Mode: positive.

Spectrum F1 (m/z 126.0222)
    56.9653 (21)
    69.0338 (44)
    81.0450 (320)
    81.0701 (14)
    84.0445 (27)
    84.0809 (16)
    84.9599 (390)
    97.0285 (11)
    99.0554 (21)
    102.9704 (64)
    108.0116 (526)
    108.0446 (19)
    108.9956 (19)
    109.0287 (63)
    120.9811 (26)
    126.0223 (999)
Composition C2H8NO3S+; not identified further. A better scan would help confirm this. Eluted at 0.7 min.

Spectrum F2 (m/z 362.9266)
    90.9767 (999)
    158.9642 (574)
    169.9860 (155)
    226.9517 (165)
Reads as salt cluster ion (C5H5O10Na6+). Eluted at 0.6 min.

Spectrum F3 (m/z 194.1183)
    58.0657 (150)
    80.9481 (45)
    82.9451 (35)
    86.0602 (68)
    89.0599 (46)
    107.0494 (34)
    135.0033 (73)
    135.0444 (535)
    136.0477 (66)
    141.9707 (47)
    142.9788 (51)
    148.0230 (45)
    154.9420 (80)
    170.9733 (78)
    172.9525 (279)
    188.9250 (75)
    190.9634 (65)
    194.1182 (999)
Likely formula C11H15NO2 ([M+H]+, ion C11H16NO2+). Eluted at 0.8 min.
Peaks:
58.0657: C3H8N+
86.0602: C4H8NO+
107.0494: C7H7O+ (loss of C4H9NO)
135.0444: C8H7O2+ (loss of C3H9N)
194.1182: C11H16NO2+ precursor

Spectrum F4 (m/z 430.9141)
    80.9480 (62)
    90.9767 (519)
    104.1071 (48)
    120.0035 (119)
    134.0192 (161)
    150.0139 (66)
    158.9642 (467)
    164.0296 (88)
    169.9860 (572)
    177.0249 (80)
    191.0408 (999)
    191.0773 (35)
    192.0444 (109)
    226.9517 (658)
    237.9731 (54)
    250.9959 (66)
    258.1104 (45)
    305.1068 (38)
Reads as inorganic or metal-containing ion. A better scan would help confirm this. Eluted at 0.6 min.

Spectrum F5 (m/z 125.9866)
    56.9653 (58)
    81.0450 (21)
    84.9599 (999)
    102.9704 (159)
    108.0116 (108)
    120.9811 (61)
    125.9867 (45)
Reads as calcium adduct ion (CaC3H4NO2+). Eluted at 0.8 min.

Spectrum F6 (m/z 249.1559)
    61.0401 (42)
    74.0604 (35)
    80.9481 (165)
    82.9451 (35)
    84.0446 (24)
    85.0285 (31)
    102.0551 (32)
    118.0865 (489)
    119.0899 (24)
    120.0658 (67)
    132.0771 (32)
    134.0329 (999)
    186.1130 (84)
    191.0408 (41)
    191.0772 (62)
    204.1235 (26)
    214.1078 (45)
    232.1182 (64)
By mass alone: 120.0658 C4H10NO3+, 118.0865 C5H12NO2+. No confident formula. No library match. Eluted at 0.7 min.

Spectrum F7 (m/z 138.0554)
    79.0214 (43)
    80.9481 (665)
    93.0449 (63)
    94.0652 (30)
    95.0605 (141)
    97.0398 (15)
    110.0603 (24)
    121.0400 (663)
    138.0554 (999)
Ion formula probably C7H8NO2+. Some main peaks are unassigned, so the spectrum may be mixed. Eluted at 0.7 min.

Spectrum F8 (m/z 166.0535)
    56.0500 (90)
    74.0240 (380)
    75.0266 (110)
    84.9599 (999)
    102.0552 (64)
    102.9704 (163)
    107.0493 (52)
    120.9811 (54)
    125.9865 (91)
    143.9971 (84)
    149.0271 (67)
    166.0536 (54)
[M+H]+ of C5H11NO3S, probably Methionine sulfoxide, C[S+]([O-])CCC(N)C(=O)O. Some main peaks are unassigned, so the spectrum may be mixed. Eluted at 0.7 min.

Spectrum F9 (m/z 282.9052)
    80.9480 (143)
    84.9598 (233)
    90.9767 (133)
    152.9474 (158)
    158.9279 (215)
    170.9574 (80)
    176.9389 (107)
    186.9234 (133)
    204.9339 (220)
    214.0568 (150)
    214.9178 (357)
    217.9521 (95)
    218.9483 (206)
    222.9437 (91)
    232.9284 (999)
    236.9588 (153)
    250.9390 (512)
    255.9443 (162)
Reads as inorganic or metal-containing ion. Eluted at 0.6 min.

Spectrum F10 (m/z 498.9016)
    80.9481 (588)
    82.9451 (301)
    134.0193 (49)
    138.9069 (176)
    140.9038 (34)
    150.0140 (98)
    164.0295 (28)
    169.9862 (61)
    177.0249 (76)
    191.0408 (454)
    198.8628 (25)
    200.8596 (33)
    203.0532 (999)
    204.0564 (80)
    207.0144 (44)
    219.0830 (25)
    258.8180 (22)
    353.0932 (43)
Reads as inorganic or metal-containing ion. Eluted at 0.6 min.

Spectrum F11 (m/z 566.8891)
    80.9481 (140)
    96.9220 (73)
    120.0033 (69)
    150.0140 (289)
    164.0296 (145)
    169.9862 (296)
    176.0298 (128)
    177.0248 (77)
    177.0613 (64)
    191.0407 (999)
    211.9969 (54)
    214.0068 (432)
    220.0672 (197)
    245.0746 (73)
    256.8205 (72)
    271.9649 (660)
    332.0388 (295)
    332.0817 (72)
Reads as inorganic or metal-containing ion. A better scan would help confirm this. Eluted at 0.6 min.

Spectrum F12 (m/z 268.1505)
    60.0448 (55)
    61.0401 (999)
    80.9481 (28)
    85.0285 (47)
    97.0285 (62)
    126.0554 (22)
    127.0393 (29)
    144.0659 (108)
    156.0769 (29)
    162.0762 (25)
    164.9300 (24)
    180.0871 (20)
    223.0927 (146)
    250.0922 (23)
Losses from the precursor: C2H7N to 223.0927. By mass alone: 144.0659 C6H10NO3+, 60.0448 C2H6NO+. Tentative formulas, best first: C9H22N3O6+ (score 0.47, explains 84%). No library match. Eluted at 0.7 min.

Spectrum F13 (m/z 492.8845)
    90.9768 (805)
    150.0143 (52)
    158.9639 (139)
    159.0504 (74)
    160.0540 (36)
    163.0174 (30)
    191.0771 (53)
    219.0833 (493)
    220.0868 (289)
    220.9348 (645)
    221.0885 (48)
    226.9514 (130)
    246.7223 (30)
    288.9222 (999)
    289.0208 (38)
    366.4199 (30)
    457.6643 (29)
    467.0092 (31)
Reads as inorganic or metal-containing ion. Eluted at 0.6 min.

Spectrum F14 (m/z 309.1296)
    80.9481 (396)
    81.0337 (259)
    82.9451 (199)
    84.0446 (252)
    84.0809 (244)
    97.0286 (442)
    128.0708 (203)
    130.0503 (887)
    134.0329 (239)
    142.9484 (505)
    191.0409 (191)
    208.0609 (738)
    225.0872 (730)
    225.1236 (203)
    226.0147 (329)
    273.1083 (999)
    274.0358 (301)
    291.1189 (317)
Ion formula probably C11H21N2O8+. Eluted at 0.7 min.
Structure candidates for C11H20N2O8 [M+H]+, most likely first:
NC(=O)CCC(NCC(=O)C(O)C(O)C(O)CO)C(=O)O: 0.06
O=CNC(CCNCC(=O)C(O)C(O)C(O)CO)C(=O)O (in silico): 0.04
something else: 0.90
Peaks:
81.0337: C5H5O+
84.0446: C4H6NO+
84.0809: C5H10N+
97.0286: C5H5O2+
128.0708: C6H10NO2+
130.0503: C5H8NO3+
208.0609: C10H10NO4+
225.0872: C10H13N2O4+ (loss of CH8O4)
273.1083: C11H17N2O6+ (loss of 2 H2O)
291.1189: C11H19N2O7+ (loss of H2O)

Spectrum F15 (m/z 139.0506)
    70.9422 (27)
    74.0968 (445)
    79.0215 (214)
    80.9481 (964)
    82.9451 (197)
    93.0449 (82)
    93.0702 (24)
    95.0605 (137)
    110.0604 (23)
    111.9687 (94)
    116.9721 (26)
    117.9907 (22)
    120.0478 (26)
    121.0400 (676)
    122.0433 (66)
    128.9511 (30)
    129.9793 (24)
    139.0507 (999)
Tentatively Urocanic acid, O=C(O)C=Cc1cnc[nH]1 (C6H6N2O2, [M+H]+). Eluted at 0.7 min.

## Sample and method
Source: Rattus norvegicus
Instrument: Q Exactive
Time: baseline
Sex: male
Project: Nicotine Feeding Response Metabolomics
